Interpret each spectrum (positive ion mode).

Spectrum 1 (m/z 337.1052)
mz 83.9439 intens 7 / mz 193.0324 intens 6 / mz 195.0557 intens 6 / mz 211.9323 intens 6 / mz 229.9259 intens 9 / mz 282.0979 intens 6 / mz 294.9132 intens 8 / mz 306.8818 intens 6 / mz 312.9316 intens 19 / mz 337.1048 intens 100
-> Tentative composition C18H18NaO5+. This ion alone may not settle the call. Retention time: 295 s.

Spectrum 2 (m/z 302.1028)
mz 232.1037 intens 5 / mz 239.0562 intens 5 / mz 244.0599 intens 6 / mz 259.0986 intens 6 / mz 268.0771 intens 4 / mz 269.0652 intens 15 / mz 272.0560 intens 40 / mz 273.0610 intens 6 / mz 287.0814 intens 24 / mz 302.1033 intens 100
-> C16H16NO5+; most likely C16H15NO5 as [M+H]+. No structure assigned. Class: Quinolines and derivatives. Retention time: 296 s.
Chance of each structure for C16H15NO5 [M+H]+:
  Citrusinine I, COc1cc(O)c2c(=O)c3cccc(O)c3n(C)c2c1OC 0.12
  1,5-dihydroxy-2,3-dimethoxy-10-methyl-9-acridone, COc1cc2c(c(O)c1OC)c(=O)c1cccc(O)c1n2C 0.10
  Citpressine I, COc1cc(O)c2c(=O)c3ccc(O)c(OC)c3n(C)c2c1 0.06
  other 0.72
Peak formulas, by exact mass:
  m/z 302.1033 precursor
  m/z 272.0560 C14H10NO5+
  m/z 259.0986 C15H15O4+
  m/z 244.0599 C13H10NO4+

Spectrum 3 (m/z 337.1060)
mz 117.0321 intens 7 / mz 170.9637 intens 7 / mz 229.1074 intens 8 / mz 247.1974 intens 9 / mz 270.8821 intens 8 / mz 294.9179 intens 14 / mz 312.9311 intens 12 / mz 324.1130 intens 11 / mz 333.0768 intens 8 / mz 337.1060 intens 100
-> Composition C18H18NaO5+; not identified further. This ion alone may not settle the call. Retention time: 296 s.

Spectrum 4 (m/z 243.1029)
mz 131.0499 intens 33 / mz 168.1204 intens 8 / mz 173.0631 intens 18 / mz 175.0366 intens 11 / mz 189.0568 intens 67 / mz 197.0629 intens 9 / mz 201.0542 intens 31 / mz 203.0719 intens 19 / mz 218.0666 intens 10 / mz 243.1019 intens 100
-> C15H15O3+; most likely C15H14O3 as [M+H]+. No structure assigned. Retention time: 297 s.

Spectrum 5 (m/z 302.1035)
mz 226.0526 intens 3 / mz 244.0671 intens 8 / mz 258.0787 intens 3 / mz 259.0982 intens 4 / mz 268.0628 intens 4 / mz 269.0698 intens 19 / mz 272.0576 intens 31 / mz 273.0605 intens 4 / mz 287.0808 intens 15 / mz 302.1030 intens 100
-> C16H16NO5+; most likely C16H15NO5 as [M+H]+. No structure assigned. Retention time: 298 s.

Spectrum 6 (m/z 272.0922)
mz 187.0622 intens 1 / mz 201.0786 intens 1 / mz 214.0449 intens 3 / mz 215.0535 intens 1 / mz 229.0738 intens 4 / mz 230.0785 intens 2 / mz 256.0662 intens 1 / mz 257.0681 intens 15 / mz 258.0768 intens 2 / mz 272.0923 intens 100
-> C15H14NO4+; most likely C15H13NO4 as [M+H]+. No structure assigned. This scan alone may not settle the call. Retention time: 299 s.
Peak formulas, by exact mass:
  m/z 272.0923 precursor
  m/z 258.0768 C14H12NO4+

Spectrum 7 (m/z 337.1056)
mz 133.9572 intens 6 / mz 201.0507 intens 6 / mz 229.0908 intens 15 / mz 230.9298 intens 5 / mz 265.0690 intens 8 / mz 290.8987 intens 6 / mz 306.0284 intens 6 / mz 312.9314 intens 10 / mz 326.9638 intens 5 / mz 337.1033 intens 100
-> Tentative composition C18H18NaO5+. This ion alone may not settle the call. Retention time: 299 s.

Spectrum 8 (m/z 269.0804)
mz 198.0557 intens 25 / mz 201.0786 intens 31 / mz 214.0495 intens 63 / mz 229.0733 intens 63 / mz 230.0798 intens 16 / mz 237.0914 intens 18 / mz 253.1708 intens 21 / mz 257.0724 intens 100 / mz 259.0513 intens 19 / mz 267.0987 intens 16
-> Tentative composition C16H13O4+. This ion alone may not settle the call. Some main peaks are unassigned, so the spectrum may be mixed. Retention time: 300 s.

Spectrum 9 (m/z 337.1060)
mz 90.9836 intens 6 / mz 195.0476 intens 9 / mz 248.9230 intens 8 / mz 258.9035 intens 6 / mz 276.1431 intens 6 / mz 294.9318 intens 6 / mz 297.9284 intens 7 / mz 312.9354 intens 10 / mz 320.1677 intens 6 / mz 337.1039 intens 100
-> Tentative composition C18H18NaO5+. This ion alone may not settle the call. Retention time: 300 s.

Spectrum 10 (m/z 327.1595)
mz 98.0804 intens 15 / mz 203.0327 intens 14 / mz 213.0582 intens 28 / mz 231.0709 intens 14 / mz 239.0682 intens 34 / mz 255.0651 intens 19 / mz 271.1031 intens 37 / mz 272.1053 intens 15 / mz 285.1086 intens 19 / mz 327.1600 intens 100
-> Composition C20H23O4+; not identified further. This scan alone may not settle the call. Some main peaks are unassigned, so the spectrum may be mixed. Retention time: 302 s.

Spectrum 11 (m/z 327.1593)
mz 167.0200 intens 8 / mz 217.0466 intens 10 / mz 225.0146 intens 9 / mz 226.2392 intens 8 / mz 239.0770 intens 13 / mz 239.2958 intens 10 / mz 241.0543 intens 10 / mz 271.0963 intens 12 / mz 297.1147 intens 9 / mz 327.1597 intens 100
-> Tentative composition C20H23O4+. Retention time: 303 s.

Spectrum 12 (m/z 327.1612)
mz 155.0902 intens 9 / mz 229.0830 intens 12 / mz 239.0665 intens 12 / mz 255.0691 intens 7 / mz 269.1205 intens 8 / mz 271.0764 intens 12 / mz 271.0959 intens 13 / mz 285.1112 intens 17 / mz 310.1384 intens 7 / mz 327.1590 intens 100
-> Tentative composition C20H23O4+. This scan alone may not settle the call. Retention time: 303 s.

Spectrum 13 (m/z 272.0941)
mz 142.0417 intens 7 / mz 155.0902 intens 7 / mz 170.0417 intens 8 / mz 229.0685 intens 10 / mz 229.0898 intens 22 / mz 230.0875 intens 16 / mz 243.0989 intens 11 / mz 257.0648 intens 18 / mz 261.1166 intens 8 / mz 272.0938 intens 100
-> Composition C15H14NO4+; not identified further. This scan alone may not settle the call. Retention time: 305 s.

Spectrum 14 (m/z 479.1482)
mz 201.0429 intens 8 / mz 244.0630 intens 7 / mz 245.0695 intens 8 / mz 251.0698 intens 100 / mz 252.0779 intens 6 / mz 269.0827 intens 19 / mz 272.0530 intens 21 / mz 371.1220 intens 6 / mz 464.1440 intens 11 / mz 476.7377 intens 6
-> Composition C28H24NaO6+; not identified further. This scan alone may not settle the call. Retention time: 312 s.
Peak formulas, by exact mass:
  m/z 371.1220 C22H20NaO4+
  m/z 269.0827 C16H13O4+

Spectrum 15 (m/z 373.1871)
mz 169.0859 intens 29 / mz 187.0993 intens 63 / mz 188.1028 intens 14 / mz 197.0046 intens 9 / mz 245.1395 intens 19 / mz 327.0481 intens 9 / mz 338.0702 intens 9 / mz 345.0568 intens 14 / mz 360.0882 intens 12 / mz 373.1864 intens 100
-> Composition C18H29O8+; not identified further. This scan alone may not settle the call. Retention time: 313 s.

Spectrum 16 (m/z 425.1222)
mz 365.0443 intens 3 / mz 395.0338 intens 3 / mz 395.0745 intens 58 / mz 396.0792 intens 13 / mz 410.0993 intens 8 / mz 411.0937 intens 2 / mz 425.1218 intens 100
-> C21H22NaO8+; most likely C21H22O8 as [M+Na]+. No structure assigned. This scan alone may not settle the call. Retention time: 313 s.
Peak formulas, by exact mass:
  m/z 425.1218 precursor
  m/z 395.0745 C19H16NaO8+

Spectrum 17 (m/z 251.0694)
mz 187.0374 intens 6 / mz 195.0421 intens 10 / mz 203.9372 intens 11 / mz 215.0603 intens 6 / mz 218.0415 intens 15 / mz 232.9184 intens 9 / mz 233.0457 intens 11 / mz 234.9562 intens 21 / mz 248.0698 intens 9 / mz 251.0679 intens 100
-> Composition C14H12NaO3+; not identified further. This ion alone may not settle the call. Retention time: 315 s.

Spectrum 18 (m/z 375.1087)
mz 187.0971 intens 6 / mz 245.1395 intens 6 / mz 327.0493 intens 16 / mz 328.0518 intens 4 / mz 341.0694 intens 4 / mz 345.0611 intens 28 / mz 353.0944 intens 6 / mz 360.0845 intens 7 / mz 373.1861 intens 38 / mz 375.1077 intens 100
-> C19H19O8+; most likely C19H18O8 as [M+H]+. No structure assigned. Retention time: 315 s.

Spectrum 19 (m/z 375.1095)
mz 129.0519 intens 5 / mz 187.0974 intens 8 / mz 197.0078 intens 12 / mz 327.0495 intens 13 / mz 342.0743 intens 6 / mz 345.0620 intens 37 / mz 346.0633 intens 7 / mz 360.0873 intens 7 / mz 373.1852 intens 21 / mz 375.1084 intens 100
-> C19H19O8+; most likely C19H18O8 as [M+H]+. No structure assigned. This scan alone may not settle the call. Retention time: 316 s.
Peak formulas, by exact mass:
  m/z 375.1084 precursor
  m/z 345.0620 C17H13O8+
  m/z 327.0495 C17H11O7+
  m/z 197.0078 C8H5O6+

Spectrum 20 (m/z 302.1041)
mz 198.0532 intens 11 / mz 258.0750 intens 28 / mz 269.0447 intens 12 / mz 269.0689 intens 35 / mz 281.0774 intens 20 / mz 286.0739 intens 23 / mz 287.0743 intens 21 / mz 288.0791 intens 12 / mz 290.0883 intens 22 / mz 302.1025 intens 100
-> Composition C16H16NO5+; not identified further. This scan alone may not settle the call. Retention time: 317 s.

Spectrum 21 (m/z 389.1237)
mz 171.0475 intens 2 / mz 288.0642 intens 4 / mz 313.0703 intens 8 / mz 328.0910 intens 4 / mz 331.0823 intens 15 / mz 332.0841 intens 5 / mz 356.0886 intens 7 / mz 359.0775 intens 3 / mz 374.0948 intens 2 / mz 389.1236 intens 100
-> [M+H]+ of C20H20O8; a weak lead is Artemetin, COc1ccc(-c2oc3cc(OC)c(OC)c(O)c3c(=O)c2OC)cc1OC or something close to it. Class: Flavonoids. Retention time: 320 s.
Chance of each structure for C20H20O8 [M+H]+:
  Artemetin, COc1ccc(-c2oc3cc(OC)c(OC)c(O)c3c(=O)c2OC)cc1OC 0.10
  COc1cc(OC)cc(-c2oc3cc(OC)c(O)c(OC)c3c(=O)c2OC)c1 0.04
  8-C-Methylquercetagetin 3,6,7,4'-tetramethyl ether, COc1ccc(-c2oc3c(C)c(OC)c(OC)c(O)c3c(=O)c2OC)cc1O 0.04
  Myricetin 3,7,3',4',5'-O-Methylether, COc1cc(O)c2c(=O)c(OC)c(-c3cc(OC)c(OC)c(OC)c3)oc2c1 0.04
  7-Hydroxy-3,5,6,3',4'-pentamethoxyflavone, COc1ccc(-c2oc3cc(O)c(OC)c(OC)c3c(=O)c2OC)cc1OC 0.03
  other 0.75
Peak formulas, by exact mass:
  m/z 389.1236 precursor
  m/z 359.0775 C18H15O8+
  m/z 331.0823 C17H15O7+
  m/z 313.0703 C17H13O6+

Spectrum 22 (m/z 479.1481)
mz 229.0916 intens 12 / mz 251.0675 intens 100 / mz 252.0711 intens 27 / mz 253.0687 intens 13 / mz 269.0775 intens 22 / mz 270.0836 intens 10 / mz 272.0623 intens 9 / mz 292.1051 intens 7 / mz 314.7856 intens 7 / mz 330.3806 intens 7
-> Composition C28H24NaO6+; not identified further. This scan alone may not settle the call. Retention time: 320 s.
Peak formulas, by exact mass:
  m/z 269.0775 C14H14NaO4+
  m/z 251.0675 C14H12NaO3+

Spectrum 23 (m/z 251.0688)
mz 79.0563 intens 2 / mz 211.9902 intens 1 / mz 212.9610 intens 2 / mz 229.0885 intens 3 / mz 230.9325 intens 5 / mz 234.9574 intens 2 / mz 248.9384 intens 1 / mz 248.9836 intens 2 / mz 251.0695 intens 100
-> Composition C14H12NaO3+; not identified further. This ion alone may not settle the call. Retention time: 322 s.

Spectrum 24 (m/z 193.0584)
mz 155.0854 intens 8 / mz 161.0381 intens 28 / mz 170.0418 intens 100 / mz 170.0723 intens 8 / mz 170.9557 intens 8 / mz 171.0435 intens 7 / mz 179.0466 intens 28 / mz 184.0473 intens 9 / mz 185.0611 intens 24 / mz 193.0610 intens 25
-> Reads as calcium adduct ion (CaC6H17O2S+). Retention time: 322 s.

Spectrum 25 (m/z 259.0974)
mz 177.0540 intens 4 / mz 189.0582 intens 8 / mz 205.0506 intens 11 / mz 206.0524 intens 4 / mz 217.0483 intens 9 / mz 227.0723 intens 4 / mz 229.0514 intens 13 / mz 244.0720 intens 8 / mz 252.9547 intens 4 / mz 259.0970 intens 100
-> C15H15O4+; most likely C15H14O4 as [M+H]+. No structure assigned. Retention time: 324 s.
Peak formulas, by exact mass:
  m/z 259.0970 precursor
  m/z 229.0514 C13H9O4+
  m/z 217.0483 C12H9O4+
  m/z 205.0506 C11H9O4+
  m/z 177.0540 C10H9O3+

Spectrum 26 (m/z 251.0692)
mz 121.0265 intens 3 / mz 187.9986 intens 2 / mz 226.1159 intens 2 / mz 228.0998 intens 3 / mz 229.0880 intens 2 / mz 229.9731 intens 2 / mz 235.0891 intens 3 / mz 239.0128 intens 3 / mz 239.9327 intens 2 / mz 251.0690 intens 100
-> Tentative composition C14H12NaO3+. This ion alone may not settle the call. Retention time: 324 s.

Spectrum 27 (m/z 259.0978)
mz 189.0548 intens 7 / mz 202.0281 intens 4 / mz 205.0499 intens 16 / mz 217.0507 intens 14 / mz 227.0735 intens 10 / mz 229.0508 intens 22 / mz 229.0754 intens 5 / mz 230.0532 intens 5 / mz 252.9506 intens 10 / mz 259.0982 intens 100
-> C15H15O4+; most likely C15H14O4 as [M+H]+. No structure assigned. Retention time: 324 s.
Peak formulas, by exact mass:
  m/z 259.0982 precursor
  m/z 229.0508 C13H9O4+
  m/z 217.0507 C12H9O4+
  m/z 205.0499 C11H9O4+
  m/z 189.0548 C11H9O3+

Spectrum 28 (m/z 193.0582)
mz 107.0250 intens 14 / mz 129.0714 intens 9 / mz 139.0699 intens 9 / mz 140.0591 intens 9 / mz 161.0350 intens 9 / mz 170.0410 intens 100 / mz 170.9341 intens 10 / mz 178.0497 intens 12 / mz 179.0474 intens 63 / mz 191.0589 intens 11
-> Unknown. Retention time: 325 s.

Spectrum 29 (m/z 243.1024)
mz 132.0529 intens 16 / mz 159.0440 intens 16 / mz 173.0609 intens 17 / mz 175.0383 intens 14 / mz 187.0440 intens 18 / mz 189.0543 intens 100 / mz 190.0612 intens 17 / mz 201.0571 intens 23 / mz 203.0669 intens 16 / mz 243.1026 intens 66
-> Composition C15H15O3+; not identified further. This scan alone may not settle the call. Retention time: 326 s.
Peak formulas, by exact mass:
  m/z 243.1026 precursor
  m/z 189.0543 C11H9O3+
  m/z 175.0383 C10H7O3+
  m/z 173.0609 C11H9O2+
  m/z 159.0440 C10H7O2+

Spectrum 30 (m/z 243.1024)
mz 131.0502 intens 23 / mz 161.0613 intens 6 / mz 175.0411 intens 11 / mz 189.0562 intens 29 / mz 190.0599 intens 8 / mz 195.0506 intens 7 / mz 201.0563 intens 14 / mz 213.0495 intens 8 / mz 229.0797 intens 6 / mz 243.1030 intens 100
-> C15H15O3+; most likely C15H14O3 as [M+H]+. No structure assigned. Retention time: 328 s.

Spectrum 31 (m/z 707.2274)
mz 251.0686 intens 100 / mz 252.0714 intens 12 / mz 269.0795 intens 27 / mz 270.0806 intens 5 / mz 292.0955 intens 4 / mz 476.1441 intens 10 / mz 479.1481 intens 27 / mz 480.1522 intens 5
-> Tentative composition C42H36NaO9+. Retention time: 328 s.

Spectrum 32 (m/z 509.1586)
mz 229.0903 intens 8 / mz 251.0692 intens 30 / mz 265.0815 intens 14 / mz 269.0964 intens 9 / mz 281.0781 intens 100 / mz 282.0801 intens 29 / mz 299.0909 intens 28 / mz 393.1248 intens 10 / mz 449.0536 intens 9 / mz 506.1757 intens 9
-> Tentative formulas, best first: C24H30O10P+ (78% of fragment height). Retention time: 329 s.

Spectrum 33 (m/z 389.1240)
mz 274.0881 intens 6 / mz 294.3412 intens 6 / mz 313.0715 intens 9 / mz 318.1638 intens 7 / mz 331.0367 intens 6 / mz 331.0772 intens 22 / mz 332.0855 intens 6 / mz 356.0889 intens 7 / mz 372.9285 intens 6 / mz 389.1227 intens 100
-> Composition C20H21O8+; not identified further. This scan alone may not settle the call. Retention time: 331 s.

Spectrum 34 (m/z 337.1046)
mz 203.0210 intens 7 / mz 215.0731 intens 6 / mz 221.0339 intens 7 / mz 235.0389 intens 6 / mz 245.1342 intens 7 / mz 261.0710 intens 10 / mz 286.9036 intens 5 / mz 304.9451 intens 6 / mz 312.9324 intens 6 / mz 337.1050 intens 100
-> Tentative composition C18H18NaO5+. This ion alone may not settle the call. Retention time: 333 s.

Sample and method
Organism: Citrus sinensis
Mass spectrometer: maXis 4G
Preparation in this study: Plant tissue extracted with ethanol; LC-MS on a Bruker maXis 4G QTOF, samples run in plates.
Hlb disease rating: 2
Genotype: rootstock: Sour Orange
Strain: Parson Brown
Material: Budwood
Health: Survivor
Project: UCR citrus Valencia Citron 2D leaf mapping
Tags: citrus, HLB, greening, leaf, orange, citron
